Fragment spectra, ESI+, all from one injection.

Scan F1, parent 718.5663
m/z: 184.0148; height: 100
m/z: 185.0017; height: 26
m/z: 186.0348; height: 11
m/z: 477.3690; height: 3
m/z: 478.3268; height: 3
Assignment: Best ion formula, uncertain: C40H79NO7P+. What was isolated is the M+2 isotope of that ion. RT 1180 s.

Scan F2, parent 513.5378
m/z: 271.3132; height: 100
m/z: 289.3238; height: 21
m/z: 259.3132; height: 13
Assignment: Likely inorganic or metal-containing ion. This scan alone may not settle the call. RT 1188 s.

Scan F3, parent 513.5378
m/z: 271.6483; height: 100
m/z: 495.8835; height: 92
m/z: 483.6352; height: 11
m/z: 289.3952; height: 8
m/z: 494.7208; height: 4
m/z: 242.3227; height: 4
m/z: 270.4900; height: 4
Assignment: Likely inorganic or metal-containing ion. This scan alone may not settle the call. RT 1188 s.

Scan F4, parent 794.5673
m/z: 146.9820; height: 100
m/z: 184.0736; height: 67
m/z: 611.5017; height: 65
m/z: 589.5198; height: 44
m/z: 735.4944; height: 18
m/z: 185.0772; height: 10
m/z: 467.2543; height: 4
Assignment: Best ion formula, uncertain: C43H82NNaO8P+. RT 1192 s.
Assigned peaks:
  735.4944 C40H73NaO8P+
  146.9820 C2H5NaO4P+

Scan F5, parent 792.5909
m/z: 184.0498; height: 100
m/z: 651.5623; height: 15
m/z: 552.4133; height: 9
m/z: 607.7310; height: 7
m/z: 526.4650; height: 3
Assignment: Best ion formula, uncertain: C46H83NO7P+. RT 1193 s.

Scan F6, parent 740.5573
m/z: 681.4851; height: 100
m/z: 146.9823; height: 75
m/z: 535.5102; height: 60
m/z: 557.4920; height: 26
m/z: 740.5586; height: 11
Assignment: Tentatively the lipid PC O-32:1 (C40H80NO7P, [M+Na]+). RT 1195 s.
Assigned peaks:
  740.5586 C40H80NNaO7P+ (precursor)
  681.4851 C37H71NaO7P+
  535.5102 C35H67O3+
  146.9823 C2H5NaO4P+

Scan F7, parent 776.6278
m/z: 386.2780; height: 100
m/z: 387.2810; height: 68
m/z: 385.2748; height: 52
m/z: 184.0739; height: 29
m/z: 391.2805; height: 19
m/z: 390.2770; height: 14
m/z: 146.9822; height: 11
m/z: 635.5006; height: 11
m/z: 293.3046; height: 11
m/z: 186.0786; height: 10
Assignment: No annotation. RT 1197 s.

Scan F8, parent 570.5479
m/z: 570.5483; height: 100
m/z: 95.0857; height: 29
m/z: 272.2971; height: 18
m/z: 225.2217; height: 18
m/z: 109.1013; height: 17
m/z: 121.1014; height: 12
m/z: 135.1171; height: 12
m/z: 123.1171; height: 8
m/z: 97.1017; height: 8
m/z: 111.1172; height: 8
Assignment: Small ions: 135.1171 C10H15+, 123.1171 C9H15+, 121.1014 C9H13+, 111.1172 C8H15+, 109.1013 C8H13+, 97.1017 C7H13+, 95.0857 C7H11+. RT 1199 s.

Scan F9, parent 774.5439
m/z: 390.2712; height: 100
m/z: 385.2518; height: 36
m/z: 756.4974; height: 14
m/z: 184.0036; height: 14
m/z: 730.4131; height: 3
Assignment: Best ion formula, uncertain: C45H77NO7P+. RT 1204 s.

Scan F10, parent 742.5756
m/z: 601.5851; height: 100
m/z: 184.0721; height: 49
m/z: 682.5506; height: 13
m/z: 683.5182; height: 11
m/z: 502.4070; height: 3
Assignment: Best ion formula, uncertain: C42H81NO7P+. This scan alone may not settle the call. RT 1205 s.

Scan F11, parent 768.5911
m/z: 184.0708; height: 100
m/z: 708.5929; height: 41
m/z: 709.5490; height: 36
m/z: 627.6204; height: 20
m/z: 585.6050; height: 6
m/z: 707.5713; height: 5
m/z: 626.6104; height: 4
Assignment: Best ion formula, uncertain: C44H83NO7P+. RT 1206 s.

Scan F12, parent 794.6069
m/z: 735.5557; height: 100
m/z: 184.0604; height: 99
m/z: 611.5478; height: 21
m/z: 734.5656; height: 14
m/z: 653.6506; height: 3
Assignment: Best ion formula, uncertain: C46H85NO7P+. RT 1210 s.
Assigned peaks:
  735.5557 C43H78NO6P+•
  184.0604 C8H10NO4+

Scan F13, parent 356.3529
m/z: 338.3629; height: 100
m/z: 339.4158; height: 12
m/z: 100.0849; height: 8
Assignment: The ion is C22H46NO2+. Much of the strong signal is not assigned to this ion. RT 1211 s.

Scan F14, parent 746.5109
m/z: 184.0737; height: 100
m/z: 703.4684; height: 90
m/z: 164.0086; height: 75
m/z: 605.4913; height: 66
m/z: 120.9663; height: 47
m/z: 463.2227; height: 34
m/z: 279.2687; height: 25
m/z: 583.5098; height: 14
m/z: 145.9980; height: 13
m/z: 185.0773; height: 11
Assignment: Best ion formula, uncertain: C41H74NNaO7P+. Likely class: Glycerophospholipids. This scan alone may not settle the call. RT 1217 s.
Assigned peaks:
  703.4684 C39H69NaO7P+
  605.4913 C39H66NaO3+
  583.5098 C39H67O3+
  463.2227 C23H37NaO6P+
  279.2687 C19H35O+
  164.0086 C2H8NNaO4P+
  145.9980 C2H6NNaO3P+

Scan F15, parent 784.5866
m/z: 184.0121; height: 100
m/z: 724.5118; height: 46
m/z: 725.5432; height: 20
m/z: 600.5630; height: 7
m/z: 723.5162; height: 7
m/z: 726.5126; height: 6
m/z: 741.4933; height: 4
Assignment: Best ion formula, uncertain: C44H83NO8P+. This scan alone may not settle the call. RT 1217 s.

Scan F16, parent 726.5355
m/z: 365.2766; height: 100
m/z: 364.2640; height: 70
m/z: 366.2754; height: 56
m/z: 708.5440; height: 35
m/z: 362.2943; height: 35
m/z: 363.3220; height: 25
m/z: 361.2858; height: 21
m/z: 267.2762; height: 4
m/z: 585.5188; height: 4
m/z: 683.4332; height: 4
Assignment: Best ion formula, uncertain: C41H75NO7P+. What was isolated is the M+2 isotope of that ion. RT 1219 s.

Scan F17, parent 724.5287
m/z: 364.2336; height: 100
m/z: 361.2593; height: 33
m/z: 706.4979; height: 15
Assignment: Best ion formula, uncertain: C41H75NO7P+. RT 1224 s.

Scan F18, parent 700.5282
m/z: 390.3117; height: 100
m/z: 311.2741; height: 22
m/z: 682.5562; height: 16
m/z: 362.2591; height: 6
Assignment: Best ion formula, uncertain: C39H75NO7P+. This scan alone may not settle the call. RT 1224 s.

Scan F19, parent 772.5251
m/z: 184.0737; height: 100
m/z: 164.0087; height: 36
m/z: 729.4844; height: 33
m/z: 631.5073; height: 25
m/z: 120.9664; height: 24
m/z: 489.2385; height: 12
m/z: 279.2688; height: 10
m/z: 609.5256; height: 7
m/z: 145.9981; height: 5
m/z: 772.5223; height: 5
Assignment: Best ion formula, uncertain: C43H76NNaO7P+. RT 1224 s.
Assigned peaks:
  772.5223 C43H76NNaO7P+ (precursor)
  729.4844 C41H71NaO7P+
  609.5256 C41H69O3+
  489.2385 C25H39NaO6P+
  279.2688 C19H35O+
  164.0087 C2H8NNaO4P+
  145.9981 C2H6NNaO3P+

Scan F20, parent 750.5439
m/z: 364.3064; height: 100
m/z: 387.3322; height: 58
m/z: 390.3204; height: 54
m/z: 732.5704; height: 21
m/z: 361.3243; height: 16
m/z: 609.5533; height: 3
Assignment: Best ion formula, uncertain: C43H77NO7P+. This scan alone may not settle the call. RT 1228 s.

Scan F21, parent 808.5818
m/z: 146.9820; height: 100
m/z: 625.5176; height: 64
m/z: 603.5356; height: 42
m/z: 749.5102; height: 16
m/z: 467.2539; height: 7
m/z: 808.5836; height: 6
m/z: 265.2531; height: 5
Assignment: Tentatively the lipid PC 36:2 (C44H84NO8P, [M+Na]+). This scan alone may not settle the call. RT 1241 s.
Assigned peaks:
  808.5836 C44H84NNaO8P+ (precursor)
  749.5102 C41H75NaO8P+
  467.2539 C23H41NaO6P+
  265.2531 C18H33O+
  146.9820 C2H5NaO4P+

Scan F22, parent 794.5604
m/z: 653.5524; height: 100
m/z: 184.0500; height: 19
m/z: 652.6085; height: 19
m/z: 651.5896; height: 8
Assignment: Best ion formula, uncertain: C45H79NO8P+. What was isolated is the M+2 isotope of that ion. RT 1247 s.

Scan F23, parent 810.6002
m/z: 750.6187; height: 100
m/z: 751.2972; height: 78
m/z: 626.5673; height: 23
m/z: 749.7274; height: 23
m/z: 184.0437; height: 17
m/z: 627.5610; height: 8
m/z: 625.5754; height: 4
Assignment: C46H85NO8P+; most likely C46H84NO8P as [M+H]+. No structure assigned. Likely class: Glycerophospholipids. This scan alone may not settle the call. RT 1248 s.
Assigned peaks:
  626.5673 C45H72N+
  625.5754 C39H77O5+

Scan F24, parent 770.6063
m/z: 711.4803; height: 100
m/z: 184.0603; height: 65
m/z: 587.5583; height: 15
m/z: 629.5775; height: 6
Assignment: Best ion formula, uncertain: C44H85NO7P+. Much of the strong signal is not assigned to this ion. RT 1255 s.

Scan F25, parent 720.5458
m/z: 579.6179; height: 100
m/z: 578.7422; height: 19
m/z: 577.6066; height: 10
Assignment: Best ion formula, uncertain: C39H77NO8P+. What was isolated is the M+2 isotope of that ion. RT 1259 s.

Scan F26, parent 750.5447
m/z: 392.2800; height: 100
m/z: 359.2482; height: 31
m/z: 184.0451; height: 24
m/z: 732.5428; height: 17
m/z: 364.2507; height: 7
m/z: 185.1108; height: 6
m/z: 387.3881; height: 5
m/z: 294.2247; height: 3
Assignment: Tentatively the lipid PE 38:4 (C43H78NO8P, [M+H-H2O]+). This scan alone may not settle the call. RT 1260 s.
Assigned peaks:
  392.2800 C23H38NO4+

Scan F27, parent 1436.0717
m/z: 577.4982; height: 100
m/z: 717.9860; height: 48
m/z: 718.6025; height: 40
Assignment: Best ion formula, uncertain: C78H153N2O16P2+. This ion alone may not settle the call. Much of the strong signal is not assigned to this ion. RT 1260 s.

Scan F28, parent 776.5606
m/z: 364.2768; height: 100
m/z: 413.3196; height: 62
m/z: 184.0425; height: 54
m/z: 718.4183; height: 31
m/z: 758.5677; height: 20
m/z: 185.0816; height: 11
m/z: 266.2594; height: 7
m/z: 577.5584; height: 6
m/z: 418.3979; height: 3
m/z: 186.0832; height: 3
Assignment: Best ion formula, uncertain: C45H79NO7P+. RT 1260 s.
Assigned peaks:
  185.0816 C9H13O4+

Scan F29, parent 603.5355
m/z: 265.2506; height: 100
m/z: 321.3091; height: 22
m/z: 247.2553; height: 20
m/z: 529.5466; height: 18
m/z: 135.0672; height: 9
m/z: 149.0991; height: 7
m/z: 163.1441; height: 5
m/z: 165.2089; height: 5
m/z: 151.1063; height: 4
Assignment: The ion is C39H71O4+. This scan alone may not settle the call. RT 1265 s.

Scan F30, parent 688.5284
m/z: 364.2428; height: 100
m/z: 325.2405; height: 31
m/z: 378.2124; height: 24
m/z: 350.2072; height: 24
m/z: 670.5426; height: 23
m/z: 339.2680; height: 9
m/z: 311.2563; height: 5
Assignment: Best ion formula, uncertain: C38H75NO7P+. This scan alone may not settle the call. RT 1267 s.

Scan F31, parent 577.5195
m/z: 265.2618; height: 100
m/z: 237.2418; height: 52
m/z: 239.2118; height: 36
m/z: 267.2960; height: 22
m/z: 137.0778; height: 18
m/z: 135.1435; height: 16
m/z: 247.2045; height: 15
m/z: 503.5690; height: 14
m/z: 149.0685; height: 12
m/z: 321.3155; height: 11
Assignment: The ion is C37H69O4+. This scan alone may not settle the call. Much of the strong signal is not assigned to this ion. RT 1269 s.

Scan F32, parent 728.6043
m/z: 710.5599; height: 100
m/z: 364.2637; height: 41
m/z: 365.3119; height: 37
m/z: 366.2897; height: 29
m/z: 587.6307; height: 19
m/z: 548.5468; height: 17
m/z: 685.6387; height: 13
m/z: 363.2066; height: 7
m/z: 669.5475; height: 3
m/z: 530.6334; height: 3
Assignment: Best ion formula, uncertain: C42H82NO8+. This scan alone may not settle the call. Much of the strong signal is not assigned to this ion. RT 1272 s.

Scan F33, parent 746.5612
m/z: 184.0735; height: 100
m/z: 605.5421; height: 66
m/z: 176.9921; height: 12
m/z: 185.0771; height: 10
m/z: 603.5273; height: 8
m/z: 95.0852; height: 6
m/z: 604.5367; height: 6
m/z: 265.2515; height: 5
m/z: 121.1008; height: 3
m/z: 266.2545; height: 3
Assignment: Neutral losses: C2H8NO4P to 605.5421. Small ions: 95.0852 C7H11+. RT 1272 s.

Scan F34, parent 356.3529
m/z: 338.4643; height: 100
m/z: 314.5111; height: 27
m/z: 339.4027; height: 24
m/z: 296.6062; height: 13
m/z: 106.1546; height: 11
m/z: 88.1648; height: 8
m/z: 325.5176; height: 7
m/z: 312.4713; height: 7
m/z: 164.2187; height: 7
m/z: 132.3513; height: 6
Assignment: The ion is C22H46NO2+. This scan alone may not settle the call. Much of the strong signal is not assigned to this ion. RT 1275 s.

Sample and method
Species: Homo sapiens
Mass spectrometer: LTQ Orbitrap Velos
Preparation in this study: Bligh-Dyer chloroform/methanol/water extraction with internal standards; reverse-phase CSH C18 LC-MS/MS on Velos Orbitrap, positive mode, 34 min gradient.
Material: cells
Time: 48 h
Strain: HEK293T
Treatment: viral protein orf10 plasmid
Data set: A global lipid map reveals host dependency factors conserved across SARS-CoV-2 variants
